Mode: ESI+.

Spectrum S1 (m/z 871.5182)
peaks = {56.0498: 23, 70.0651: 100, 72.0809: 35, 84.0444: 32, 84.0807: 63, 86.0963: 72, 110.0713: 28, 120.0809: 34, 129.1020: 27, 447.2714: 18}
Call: Fragments with one fitting formula: 129.1020 C6H13N2O+, 120.0809 C8H10N+, 110.0713 C5H8N3+, 86.0963 C5H12N+, 84.0807 C5H10N+, 84.0444 C4H6NO+, 72.0809 C4H10N+, 70.0651 C4H8N+, 56.0498 C3H6N+. Often a marker: 120.0809 (phenylalanine immonium), 110.0713 (histidine immonium), 86.0963 (leucine or isoleucine immonium); isomers are possible. Elutes at 5.2 min.

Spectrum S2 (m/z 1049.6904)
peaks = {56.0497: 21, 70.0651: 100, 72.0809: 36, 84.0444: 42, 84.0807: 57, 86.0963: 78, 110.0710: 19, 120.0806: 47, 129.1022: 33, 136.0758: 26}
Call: Fragments with one fitting formula: 136.0758 C8H10NO+, 129.1022 C6H13N2O+, 120.0806 C8H10N+, 110.0710 C5H8N3+, 86.0963 C5H12N+, 84.0807 C5H10N+, 84.0444 C4H6NO+, 72.0809 C4H10N+, 70.0651 C4H8N+, 56.0497 C3H6N+. Often a marker: 136.0758 (tyrosine immonium), 120.0806 (phenylalanine immonium), 110.0710 (histidine immonium); isomers are possible. Elutes at 5.2 min.

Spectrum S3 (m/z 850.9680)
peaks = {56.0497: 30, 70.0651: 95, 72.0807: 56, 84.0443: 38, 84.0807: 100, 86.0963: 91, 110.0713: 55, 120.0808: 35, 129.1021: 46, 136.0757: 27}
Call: Fragments with one fitting formula: 136.0757 C8H10NO+, 129.1021 C6H13N2O+, 120.0808 C8H10N+, 110.0713 C5H8N3+, 86.0963 C5H12N+, 84.0807 C5H10N+, 84.0443 C4H6NO+, 72.0807 C4H10N+, 70.0651 C4H8N+, 56.0497 C3H6N+. Often a marker: 136.0757 (tyrosine immonium), 120.0808 (phenylalanine immonium), 110.0713 (histidine immonium); isomers are possible. Elutes at 5.2 min.

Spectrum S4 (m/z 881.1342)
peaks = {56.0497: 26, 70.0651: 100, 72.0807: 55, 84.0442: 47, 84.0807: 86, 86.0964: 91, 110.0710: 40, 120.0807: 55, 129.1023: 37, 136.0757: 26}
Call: Fragments with one fitting formula: 136.0757 C8H10NO+, 129.1023 C6H13N2O+, 120.0807 C8H10N+, 110.0710 C5H8N3+, 86.0964 C5H12N+, 84.0807 C5H10N+, 84.0442 C4H6NO+, 72.0807 C4H10N+, 70.0651 C4H8N+, 56.0497 C3H6N+. Often a marker: 136.0757 (tyrosine immonium), 120.0807 (phenylalanine immonium), 110.0710 (histidine immonium); isomers are possible. Elutes at 5.2 min.

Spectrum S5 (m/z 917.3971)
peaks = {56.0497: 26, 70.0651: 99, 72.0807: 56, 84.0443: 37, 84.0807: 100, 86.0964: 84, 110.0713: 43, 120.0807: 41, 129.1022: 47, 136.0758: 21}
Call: Fragments with one fitting formula: 136.0758 C8H10NO+, 129.1022 C6H13N2O+, 120.0807 C8H10N+, 110.0713 C5H8N3+, 86.0964 C5H12N+, 84.0807 C5H10N+, 84.0443 C4H6NO+, 72.0807 C4H10N+, 70.0651 C4H8N+, 56.0497 C3H6N+. Often a marker: 136.0758 (tyrosine immonium), 120.0807 (phenylalanine immonium), 110.0713 (histidine immonium); isomers are possible. Elutes at 5.3 min.

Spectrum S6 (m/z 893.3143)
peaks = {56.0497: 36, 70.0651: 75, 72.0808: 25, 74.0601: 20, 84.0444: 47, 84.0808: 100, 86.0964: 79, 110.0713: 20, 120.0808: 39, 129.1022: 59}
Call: Fragments with one fitting formula: 129.1022 C6H13N2O+, 120.0808 C8H10N+, 110.0713 C5H8N3+, 86.0964 C5H12N+, 84.0808 C5H10N+, 84.0444 C4H6NO+, 74.0601 C3H8NO+, 72.0808 C4H10N+, 70.0651 C4H8N+, 56.0497 C3H6N+. Often a marker: 120.0808 (phenylalanine immonium), 110.0713 (histidine immonium), 86.0964 (leucine or isoleucine immonium); isomers are possible. Elutes at 5.3 min.

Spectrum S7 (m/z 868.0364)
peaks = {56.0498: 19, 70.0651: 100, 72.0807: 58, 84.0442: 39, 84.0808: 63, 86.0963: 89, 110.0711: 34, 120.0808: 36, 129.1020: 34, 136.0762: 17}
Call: Fragments with one fitting formula: 136.0762 C8H10NO+, 129.1020 C6H13N2O+, 120.0808 C8H10N+, 110.0711 C5H8N3+, 86.0963 C5H12N+, 84.0808 C5H10N+, 84.0442 C4H6NO+, 72.0807 C4H10N+, 70.0651 C4H8N+, 56.0498 C3H6N+. Often a marker: 136.0762 (tyrosine immonium), 120.0808 (phenylalanine immonium), 110.0711 (histidine immonium); isomers are possible. Elutes at 5.3 min.

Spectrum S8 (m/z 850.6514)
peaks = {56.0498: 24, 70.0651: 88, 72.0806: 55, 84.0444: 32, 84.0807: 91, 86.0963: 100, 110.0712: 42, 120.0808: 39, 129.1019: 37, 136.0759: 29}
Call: Fragments with one fitting formula: 136.0759 C8H10NO+, 129.1019 C6H13N2O+, 120.0808 C8H10N+, 110.0712 C5H8N3+, 86.0963 C5H12N+, 84.0807 C5H10N+, 84.0444 C4H6NO+, 72.0806 C4H10N+, 70.0651 C4H8N+, 56.0498 C3H6N+. Often a marker: 136.0759 (tyrosine immonium), 120.0808 (phenylalanine immonium), 110.0712 (histidine immonium); isomers are possible. Elutes at 5.3 min.

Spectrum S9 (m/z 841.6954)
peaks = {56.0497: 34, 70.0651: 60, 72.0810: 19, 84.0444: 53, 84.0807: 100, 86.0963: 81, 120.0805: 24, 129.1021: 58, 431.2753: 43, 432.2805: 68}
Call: Fragments with one fitting formula: 129.1021 C6H13N2O+, 120.0805 C8H10N+, 86.0963 C5H12N+, 84.0807 C5H10N+, 84.0444 C4H6NO+, 72.0810 C4H10N+, 70.0651 C4H8N+, 56.0497 C3H6N+. Often a marker: 120.0805 (phenylalanine immonium), 86.0963 (leucine or isoleucine immonium), 84.0807 (lysine or pipecolate immonium); isomers are possible. Elutes at 6.2 min.

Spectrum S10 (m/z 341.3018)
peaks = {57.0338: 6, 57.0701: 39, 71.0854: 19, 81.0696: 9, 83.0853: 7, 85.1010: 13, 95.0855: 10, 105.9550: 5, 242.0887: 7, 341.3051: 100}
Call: Fragments with one fitting formula: 95.0855 C7H11+, 85.1010 C6H13+, 83.0853 C6H11+, 81.0696 C6H9+, 71.0854 C5H11+, 57.0701 C4H9+, 57.0338 C3H5O+. Elutes at 8.2 min.

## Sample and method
Organism: Mus musculus
Mass spectrometer: Q Exactive
Extract: 70% methanol
Material: ileum
Title: BAAT knockout mouse metabolome
